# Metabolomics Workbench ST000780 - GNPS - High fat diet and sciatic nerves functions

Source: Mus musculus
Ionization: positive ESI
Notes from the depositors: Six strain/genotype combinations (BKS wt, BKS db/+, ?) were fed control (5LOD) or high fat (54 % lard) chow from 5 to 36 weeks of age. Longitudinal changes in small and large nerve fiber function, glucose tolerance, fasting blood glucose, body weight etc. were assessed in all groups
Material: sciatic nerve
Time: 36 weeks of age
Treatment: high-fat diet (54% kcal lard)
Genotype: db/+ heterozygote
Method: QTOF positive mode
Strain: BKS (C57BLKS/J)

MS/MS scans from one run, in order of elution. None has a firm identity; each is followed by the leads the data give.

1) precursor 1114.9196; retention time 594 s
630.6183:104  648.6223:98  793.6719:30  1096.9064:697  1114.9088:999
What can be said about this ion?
Ion formula probably C66H125NNaO10+. Another ion of the same compound would help confirm this. Confidence 0.60.
Fragment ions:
  1114.9088 precursor
  1096.9064 C66H123NNaO9+ (loss of H2O)
  793.6719 C50H90NaO5+
  648.6223 C44H81NaO+•

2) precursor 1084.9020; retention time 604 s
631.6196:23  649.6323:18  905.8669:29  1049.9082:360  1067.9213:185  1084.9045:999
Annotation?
Ion formula probably C65H123NNaO9+. Another ion of the same compound would help confirm this.

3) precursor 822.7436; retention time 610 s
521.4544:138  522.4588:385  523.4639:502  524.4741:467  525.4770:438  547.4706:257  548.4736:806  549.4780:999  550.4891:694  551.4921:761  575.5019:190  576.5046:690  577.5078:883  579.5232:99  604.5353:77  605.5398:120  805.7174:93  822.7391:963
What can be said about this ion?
Ion formula probably C51H98NO6+. The selected precursor is its M+2 isotope peak. Confidence 0.63.
